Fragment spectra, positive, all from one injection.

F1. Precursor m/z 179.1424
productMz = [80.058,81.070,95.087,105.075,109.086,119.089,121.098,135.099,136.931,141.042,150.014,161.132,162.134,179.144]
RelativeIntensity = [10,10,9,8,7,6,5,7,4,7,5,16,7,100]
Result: Neutral losses: H2O to 161.132. The ion is C12H19O+. This scan alone may not settle the call. Elutes at 4.4 min.

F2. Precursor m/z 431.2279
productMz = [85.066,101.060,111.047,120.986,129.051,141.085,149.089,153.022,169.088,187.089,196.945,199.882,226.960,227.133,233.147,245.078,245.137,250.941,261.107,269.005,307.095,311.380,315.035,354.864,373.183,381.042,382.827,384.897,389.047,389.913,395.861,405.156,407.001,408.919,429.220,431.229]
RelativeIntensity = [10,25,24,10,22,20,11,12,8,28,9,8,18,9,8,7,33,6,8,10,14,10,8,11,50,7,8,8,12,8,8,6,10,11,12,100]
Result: Tentative composition C21H35O9+. This scan alone may not settle the call. Elutes at 4.3 min.

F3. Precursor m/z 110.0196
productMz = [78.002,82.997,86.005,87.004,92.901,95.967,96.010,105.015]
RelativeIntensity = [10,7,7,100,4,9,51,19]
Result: Reads as magnesium adduct ion (MgC2H7O2Na+). This scan alone may not settle the call. Elutes at 4.1 min.

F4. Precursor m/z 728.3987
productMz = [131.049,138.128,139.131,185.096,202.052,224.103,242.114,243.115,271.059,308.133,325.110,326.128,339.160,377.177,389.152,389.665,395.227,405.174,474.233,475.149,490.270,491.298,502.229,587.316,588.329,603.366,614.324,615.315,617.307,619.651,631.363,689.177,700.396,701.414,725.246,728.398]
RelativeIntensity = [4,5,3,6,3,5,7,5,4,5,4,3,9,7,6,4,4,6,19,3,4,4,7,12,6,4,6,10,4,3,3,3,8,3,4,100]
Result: Fragment formulas: 587.316 C29H43N6O7+, 474.233 C23H32N5O6+. Tentative composition C36H54N7O9+. Class: Carboxylic acids and derivatives. Elutes at 3.9 min.
Ranked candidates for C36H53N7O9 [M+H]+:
  CC(C)CC1NC(=O)C(Cc2ccc(O)cc2)NC(=O)CNC(=O)C(CO)NC(=O)C2CCCN2C(=O)C2CCCN2C(=O)C(CC(C)C)NC1=O (0.14)
  Citrusin III, CC(C)CC1NC(=O)C2CCCN2C(=O)C(CO)NC(=O)CNC(=O)C(Cc2ccc(O)cc2)NC(=O)C2CCCN2C(=O)C(CC(C)C)NC1=O (0.03)
  other (0.83)

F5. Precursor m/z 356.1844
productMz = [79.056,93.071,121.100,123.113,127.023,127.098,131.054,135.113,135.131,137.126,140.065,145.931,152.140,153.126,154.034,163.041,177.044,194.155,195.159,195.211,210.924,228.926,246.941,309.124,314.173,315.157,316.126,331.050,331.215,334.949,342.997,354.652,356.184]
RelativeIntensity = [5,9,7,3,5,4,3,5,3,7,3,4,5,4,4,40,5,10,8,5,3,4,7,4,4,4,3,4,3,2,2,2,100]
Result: Neutral losses: C2H2O to 314.173. Tentative composition C21H26NO4+. This scan alone may not settle the call. Elutes at 3.9 min.

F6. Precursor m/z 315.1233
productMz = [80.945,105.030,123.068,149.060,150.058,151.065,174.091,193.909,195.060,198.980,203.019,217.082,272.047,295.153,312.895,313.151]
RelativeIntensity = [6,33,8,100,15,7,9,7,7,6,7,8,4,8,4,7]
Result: [M+H]+ of C18H18O5; probably Diethylene glycol dibenzoate, O=C(OCCOCCOC(=O)c1ccccc1)c1ccccc1 or a near isomer. This scan alone may not settle the call. Elutes at 3.9 min.
Ranked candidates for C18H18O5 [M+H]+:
  Diethylene glycol dibenzoate, O=C(OCCOCCOC(=O)c1ccccc1)c1ccccc1 (0.38)
  other (0.62)

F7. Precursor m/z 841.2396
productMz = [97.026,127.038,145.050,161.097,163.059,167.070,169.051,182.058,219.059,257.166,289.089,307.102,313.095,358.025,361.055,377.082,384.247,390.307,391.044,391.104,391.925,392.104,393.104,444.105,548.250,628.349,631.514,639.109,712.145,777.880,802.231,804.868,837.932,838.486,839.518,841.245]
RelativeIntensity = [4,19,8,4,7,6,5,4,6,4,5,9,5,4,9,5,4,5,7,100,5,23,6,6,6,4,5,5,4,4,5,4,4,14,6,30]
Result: Fragment formulas: 391.044 C21H11O8+, 361.055 C17H13O9+, 307.102 C12H19O9+, 167.070 C9H11O3+, 145.050 C6H9O4+, 127.038 C6H7O3+. Tentative composition C37H45O22+. Elutes at 4.1 min.

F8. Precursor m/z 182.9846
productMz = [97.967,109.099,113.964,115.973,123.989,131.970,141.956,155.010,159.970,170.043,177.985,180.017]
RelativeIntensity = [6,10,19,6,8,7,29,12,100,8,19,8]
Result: Reads as inorganic or metal-containing ion. Elutes at 4.1 min.

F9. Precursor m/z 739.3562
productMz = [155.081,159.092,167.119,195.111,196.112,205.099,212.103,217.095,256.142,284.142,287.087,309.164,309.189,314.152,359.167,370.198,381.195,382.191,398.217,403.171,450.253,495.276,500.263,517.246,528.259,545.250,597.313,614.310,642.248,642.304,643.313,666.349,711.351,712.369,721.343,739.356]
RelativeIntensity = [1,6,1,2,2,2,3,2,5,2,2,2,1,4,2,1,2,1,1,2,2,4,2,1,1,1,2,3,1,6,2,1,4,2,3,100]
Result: Neutral losses: H2O to 721.343. Fragment formulas: 495.276 C31H35N4O2+, 159.092 C10H11N2+. Tentative composition C39H47N8O7+. Elutes at 3.9 min.

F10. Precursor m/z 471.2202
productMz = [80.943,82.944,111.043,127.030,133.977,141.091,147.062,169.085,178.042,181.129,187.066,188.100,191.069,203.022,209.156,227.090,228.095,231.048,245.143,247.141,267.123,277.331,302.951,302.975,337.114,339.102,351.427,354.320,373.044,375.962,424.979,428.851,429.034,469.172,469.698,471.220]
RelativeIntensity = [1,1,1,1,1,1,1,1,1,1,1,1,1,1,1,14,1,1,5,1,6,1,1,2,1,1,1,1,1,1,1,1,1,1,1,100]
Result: Fragment formulas: 337.114 C13H21O10+, 267.123 C14H19O5+, 231.048 C7H12NaO7+, 169.085 C9H13O3+, 141.091 C8H13O2+. Tentative composition C21H36NaO10+. Elutes at 4.2 min.

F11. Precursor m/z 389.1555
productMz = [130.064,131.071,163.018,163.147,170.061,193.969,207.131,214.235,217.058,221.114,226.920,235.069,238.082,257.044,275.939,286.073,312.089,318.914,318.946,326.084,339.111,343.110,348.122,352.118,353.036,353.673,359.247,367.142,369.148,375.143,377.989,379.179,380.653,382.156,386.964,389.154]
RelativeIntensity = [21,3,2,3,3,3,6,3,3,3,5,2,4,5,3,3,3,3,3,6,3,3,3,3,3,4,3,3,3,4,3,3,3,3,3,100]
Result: Neutral losses: HF to 369.148. By mass alone: 130.064 C9H8N+. Commonly read as 130.064 (indole methylene), though other structures fit. No formula scored well. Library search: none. Elutes at 3.9 min.

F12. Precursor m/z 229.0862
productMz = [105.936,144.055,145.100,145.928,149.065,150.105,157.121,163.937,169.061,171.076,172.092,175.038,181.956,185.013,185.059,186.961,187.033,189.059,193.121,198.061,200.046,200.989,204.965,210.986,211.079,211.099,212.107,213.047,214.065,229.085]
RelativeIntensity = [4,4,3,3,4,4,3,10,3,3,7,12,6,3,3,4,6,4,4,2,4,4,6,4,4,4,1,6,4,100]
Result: Peaks explained: 185.059 C12H9O2+, 175.038 C10H7O3+. Tentative composition C14H13O3+. Elutes at 4.3 min.

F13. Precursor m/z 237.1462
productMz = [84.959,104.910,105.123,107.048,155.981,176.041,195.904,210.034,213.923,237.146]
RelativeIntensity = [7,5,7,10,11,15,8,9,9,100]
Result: The ion is C12H22NaO3+. Another ion of the same compound would help confirm this. Elutes at 4.4 min.

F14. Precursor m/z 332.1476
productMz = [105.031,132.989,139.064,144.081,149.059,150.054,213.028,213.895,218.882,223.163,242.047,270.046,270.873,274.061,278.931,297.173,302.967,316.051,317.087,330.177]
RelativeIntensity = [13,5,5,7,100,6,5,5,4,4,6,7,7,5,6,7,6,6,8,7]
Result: Tentative composition C18H22NO5+. This scan alone may not settle the call. Elutes at 4.3 min.

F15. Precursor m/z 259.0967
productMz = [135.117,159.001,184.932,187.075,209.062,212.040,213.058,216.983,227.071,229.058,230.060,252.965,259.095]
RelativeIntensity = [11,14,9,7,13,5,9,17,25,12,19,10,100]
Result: Neutral losses: CH4O to 227.071. Assigned ions: 227.071 C14H11O3+, 187.075 C12H11O2+. Tentative composition C15H15O4+. Elutes at 4.2 min.

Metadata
Source: Citrus sinensis
Acquired on: maXis 4G
Preparation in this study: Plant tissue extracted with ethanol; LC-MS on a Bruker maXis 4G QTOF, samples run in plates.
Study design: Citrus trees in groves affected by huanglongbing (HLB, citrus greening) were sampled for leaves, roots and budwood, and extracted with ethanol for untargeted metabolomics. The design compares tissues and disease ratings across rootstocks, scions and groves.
This injection: hlb disease rating: 3; health: Sick; material: Leaf; strain: Ruby Red; genotype: rootstock: 897 (Cleo x Flying Dragon Trifoliate)
Data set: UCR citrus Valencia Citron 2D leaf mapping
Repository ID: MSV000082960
